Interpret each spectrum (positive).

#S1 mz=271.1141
(84.960 35)
(87.044 257) (C4H7O2+)
(89.060 173) (C4H9O2+)
(103.039 247) (C4H7O3+)
(131.070 59) (C6H11O3+)
(133.086 98) (C6H13O3+)
(171.085 67)
(185.064 64)
(227.175 204)
(235.118 65) (C10H19O6+ (loss of CHNa))
(239.149 70)
(241.987 36)
(245.983 27)
(271.115 999) (C11H20NaO6+ precursor)
ID: Ion formula probably C11H20NaO6+. Another ion of the same compound would help confirm this. tR 1.0 min.

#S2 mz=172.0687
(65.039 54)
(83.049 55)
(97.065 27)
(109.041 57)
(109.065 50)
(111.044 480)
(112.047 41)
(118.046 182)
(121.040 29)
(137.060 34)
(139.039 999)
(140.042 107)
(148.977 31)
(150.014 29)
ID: Ion C8H11O4+, likely [M+H]+ of C8H10O4; structure open. The selected precursor is its M+1 isotope peak. tR 1.0 min.

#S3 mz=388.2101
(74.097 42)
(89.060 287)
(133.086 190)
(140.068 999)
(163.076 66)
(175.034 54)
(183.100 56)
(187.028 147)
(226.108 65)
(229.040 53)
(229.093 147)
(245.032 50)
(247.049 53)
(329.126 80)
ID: Ion formula probably C22H30NO5+. A better scan would help confirm this. Some main peaks are unassigned, so the spectrum may be mixed. tR 1.0 min.

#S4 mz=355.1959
(73.029 688) (C3H5O2+)
(81.962 41)
(82.073 47)
(89.060 594) (C4H9O2+)
(131.885 46)
(133.086 302) (C6H13O3+)
(140.068 728)
(183.099 999)
(196.095 496)
(198.033 79)
(204.925 51)
(216.046 191)
(283.177 65)
(322.100 66)
ID: Ion C15H31O9+, likely [M+H]+ of C15H30O9; structure open. Likely class: Carboxylic acids and derivatives. A better scan would help confirm this. tR 1.0 min.
Ranked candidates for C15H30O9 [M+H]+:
  O=COCCOCCOCCOCCOCCOCCOCCO (in silico), p=0.20
  something else, p=0.80

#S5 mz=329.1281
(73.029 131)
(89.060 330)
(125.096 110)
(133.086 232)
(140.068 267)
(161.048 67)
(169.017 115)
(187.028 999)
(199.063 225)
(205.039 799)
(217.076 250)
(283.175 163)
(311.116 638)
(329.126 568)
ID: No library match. Formula candidates: C12H27O6P2+ (81% of fragment height). Low-mass fragments fit 89.060 C4H9O2+, 73.029 C3H5O2+. tR 1.0 min.

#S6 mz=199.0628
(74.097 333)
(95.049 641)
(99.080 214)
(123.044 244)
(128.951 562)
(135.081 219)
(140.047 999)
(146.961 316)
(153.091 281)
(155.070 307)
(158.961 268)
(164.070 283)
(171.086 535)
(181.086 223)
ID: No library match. No formula scored well. tR 1.0 min.

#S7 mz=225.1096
(73.029 29) (C3H5O2+)
(93.070 49) (C7H9+)
(99.044 30) (C5H7O2+)
(111.080 37) (C7H11O+)
(113.964 29)
(114.066 83)
(121.065 35) (C8H9O+)
(155.975 38)
(165.055 53)
(183.099 291) (C8H16NaO3+ (loss of C2H2O))
(184.969 33)
(200.972 28)
(207.099 46) (C10H16NaO3+ (loss of H2O))
(225.110 999) (C10H18NaO4+ precursor)
ID: Ion C10H18NaO4+, likely [M+Na]+ of C10H18O4; structure open. A better scan would help confirm this. tR 1.1 min.

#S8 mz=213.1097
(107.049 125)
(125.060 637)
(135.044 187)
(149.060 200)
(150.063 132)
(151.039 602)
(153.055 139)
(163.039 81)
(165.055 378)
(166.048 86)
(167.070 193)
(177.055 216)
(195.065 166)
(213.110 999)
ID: Ion formula probably C9H18NaO4+. The call may need more than this one scan. Some main peaks are unassigned, so the spectrum may be mixed. tR 1.1 min.

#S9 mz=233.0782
(95.049 366) (C6H7O+)
(97.065 198) (C6H9O+)
(99.044 154) (C5H7O2+)
(109.065 153) (C7H9O+)
(125.096 189) (C8H13O+)
(151.076 149) (C9H11O2+ (loss of C2H3NaO2))
(153.091 330) (C9H13O2+ (loss of C2HNaO2))
(181.085 147) (C10H13O3+ (loss of CHNaO))
(187.028 269)
(197.081 190) (C10H13O4+ (loss of CHNa))
(199.097 426)
(205.039 342)
(217.107 155)
(233.078 999) (C11H14NaO4+ precursor)
ID: Ion formula probably C11H14NaO4+. A better scan would help confirm this. tR 1.1 min.

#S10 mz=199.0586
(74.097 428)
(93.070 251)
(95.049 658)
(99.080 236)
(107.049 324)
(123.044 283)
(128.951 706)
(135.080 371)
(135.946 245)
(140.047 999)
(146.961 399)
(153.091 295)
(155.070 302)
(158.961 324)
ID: Ion C9H11O5+, likely [M+H]+ of C9H10O5; structure open. tR 1.1 min.

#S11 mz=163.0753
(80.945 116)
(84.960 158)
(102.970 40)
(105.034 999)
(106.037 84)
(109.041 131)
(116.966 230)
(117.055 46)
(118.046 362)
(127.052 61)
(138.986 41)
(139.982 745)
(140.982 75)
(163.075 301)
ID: Composition C10H11O2+; not identified further. Some main peaks are unassigned, so the spectrum may be mixed. tR 1.1 min.

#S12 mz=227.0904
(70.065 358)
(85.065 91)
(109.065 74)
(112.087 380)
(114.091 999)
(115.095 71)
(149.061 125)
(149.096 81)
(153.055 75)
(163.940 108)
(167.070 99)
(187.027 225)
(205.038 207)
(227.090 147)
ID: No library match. No formula scored well. Low-mass fragments fit 70.065 C4H8N+. tR 1.1 min.

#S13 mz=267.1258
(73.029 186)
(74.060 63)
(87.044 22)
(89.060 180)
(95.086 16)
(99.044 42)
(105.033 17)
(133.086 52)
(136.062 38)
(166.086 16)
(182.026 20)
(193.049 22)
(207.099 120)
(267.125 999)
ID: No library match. No formula scored well. Low-mass fragments fit 95.086 C7H11+, 89.060 C4H9O2+, 87.044 C4H7O2+, 74.060 C3H8NO+, 73.029 C3H5O2+. tR 1.1 min.

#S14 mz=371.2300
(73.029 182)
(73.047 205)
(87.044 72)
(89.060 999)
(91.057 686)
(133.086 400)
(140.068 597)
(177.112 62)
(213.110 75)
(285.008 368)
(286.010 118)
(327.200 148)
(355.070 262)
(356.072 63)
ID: [M+H]+ of C16H34O9; best candidate, uncertain: Octaethylene glycol, OCCOCCOCCOCCOCCOCCOCCOCCO. Some main peaks are unassigned, so the spectrum may be mixed. tR 1.1 min.

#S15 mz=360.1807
(72.931 26)
(84.070 28)
(85.028 46) (C4H5O2+)
(105.034 409) (C7H5O+)
(123.044 37)
(140.046 200) (C7H8O3+•)
(140.069 38)
(145.033 29)
(145.050 48) (C6H9O4+)
(149.060 199) (C9H9O2+)
(155.071 240) (C8H11O3+)
(163.075 999) (C10H11O2+)
(164.079 120)
(199.060 291) (C9H11O5+)
ID: Ion formula probably C20H26NO5+. tR 1.1 min.
Ranked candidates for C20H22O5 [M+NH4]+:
  Di(propylene glycol) dibenzoate, CC(COCC(C)OC(=O)c1ccccc1)OC(=O)c1ccccc1, p=0.31
  2-(2-benzoyloxypropoxy)propyl benzoate, CC(COC(=O)c1ccccc1)OCC(C)OC(=O)c1ccccc1, p=0.10
  3-(3-benzoyloxypropoxy)propyl benzoate, O=C(OCCCOCCCOC(=O)c1ccccc1)c1ccccc1, p=0.09
  2-(1-benzoyloxypropan-2-yloxy)propyl benzoate, CC(COC(=O)c1ccccc1)OC(C)COC(=O)c1ccccc1, p=0.04
  something else, p=0.46

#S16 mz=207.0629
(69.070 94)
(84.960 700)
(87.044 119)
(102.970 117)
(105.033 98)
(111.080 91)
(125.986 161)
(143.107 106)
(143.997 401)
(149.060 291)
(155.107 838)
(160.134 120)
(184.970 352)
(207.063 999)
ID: Composition C9H12NaO4+; not identified further. Another ion of the same compound would help confirm this. Some main peaks are unassigned, so the spectrum may be mixed. tR 1.1 min.

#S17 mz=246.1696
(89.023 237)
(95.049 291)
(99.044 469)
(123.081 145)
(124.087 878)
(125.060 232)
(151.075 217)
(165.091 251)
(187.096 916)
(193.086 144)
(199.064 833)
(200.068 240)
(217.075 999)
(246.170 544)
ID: Ion C12H24NO4+, likely [M]+ of C12H24NO4; structure open. tR 1.1 min.

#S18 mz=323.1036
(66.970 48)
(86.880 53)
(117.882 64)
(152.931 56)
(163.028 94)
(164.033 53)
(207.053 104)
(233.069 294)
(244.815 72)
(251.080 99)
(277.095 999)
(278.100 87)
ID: Likely metal adduct ion. tR 1.1 min.

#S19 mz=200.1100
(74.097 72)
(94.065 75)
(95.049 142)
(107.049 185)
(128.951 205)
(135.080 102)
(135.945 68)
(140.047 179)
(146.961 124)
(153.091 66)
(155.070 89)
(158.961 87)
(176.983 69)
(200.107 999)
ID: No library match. No formula scored well. Low-mass fragments fit 94.065 C6H8N+, 74.097 C4H12N+. tR 1.1 min.

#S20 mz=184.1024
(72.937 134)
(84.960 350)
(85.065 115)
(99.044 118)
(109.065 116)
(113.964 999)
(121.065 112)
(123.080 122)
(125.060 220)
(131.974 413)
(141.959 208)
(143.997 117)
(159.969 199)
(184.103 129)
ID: Ion formula probably C6H11N6O+. The selected precursor is its M+1 isotope peak. tR 1.1 min.

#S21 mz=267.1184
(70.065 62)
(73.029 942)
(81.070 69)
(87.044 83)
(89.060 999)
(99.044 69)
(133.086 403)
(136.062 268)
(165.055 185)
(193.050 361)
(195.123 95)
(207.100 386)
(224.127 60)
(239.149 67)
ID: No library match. No formula scored well. Low-mass fragments fit 89.060 C4H9O2+, 87.044 C4H7O2+, 81.070 C6H9+, 73.029 C3H5O2+, 70.065 C4H8N+. tR 1.2 min.

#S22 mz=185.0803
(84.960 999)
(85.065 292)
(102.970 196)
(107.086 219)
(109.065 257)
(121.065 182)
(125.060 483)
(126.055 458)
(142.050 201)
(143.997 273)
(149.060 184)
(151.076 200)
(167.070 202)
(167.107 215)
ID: Ion C9H13O4+, likely [M+H]+ of C9H12O4; structure open. tR 1.2 min.

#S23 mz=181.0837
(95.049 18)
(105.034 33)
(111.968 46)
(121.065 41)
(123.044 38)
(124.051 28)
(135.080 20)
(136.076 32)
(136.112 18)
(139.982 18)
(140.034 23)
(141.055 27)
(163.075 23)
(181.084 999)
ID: Ion formula probably C8H14NaO3+. A better scan would help confirm this. tR 1.2 min.

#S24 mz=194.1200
(58.066 130) (C3H8N+)
(87.044 74) (C4H7O2+)
(89.060 772)
(107.049 34) (C7H7O+ (loss of C4H9NO))
(107.070 53)
(133.086 184)
(133.101 64) (C10H13+ (loss of CH3NO2))
(135.044 470) (C8H7O2+ (loss of C3H9N))
(135.080 47) (C9H11O+ (loss of C2H5NO))
(136.047 38)
(149.012 77)
(151.096 34)
(170.974 34)
(194.118 999) (C11H16NO2+ precursor)
ID: Ion C11H16NO2+, likely [M+H]+ of C11H15NO2; structure open. tR 1.2 min.

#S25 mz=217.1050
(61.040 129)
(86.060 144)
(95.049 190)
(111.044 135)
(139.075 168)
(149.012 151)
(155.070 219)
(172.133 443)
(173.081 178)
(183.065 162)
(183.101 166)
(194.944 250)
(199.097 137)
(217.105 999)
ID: Ion formula probably C9H14N4NaO+. A better scan would help confirm this. tR 1.2 min.

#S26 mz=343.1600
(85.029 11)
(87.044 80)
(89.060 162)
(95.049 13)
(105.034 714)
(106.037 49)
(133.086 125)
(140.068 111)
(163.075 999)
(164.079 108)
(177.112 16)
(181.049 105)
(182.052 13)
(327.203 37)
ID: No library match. No formula scored well. Low-mass fragments fit 89.060 C4H9O2+, 87.044 C4H7O2+. tR 1.2 min.

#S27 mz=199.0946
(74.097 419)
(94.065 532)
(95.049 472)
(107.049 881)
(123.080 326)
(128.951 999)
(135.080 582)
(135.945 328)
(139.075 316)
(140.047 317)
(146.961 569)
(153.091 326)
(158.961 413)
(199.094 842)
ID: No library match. No formula scored well. Low-mass fragments fit 94.065 C6H8N+. tR 1.2 min.

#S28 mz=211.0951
(87.044 53) (C4H7O2+)
(89.060 27)
(95.049 34)
(95.086 18)
(99.044 23)
(105.034 594) (C7H5O+)
(106.037 50)
(133.101 26)
(149.060 999) (C9H9O2+ (loss of C2H6O2))
(150.063 113)
(151.074 44)
(193.122 20)
(195.122 16)
(211.093 102)
ID: Ion formula probably C11H15O4+. A better scan would help confirm this. tR 1.2 min.
Ranked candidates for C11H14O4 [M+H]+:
  2-(2-Hydroxyethoxy)ethyl benzoate, O=C(OCCOCCO)c1ccccc1, p=0.47
  something else, p=0.53

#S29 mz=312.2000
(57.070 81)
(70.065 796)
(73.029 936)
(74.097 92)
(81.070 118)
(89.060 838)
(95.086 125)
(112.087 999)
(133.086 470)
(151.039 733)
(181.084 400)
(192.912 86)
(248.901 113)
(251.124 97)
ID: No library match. No formula scored well. Low-mass fragments fit 95.086 C7H11+, 89.060 C4H9O2+, 81.070 C6H9+, 74.097 C4H12N+, 73.029 C3H5O2+, 70.065 C4H8N+, 57.070 C4H9+. tR 1.2 min.

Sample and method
Sample origin: Homo sapiens
Acquired on: Q Exactive
Time: day 2
Extract: ethanol-water (9:1)
Material: oral cavity swab
Method: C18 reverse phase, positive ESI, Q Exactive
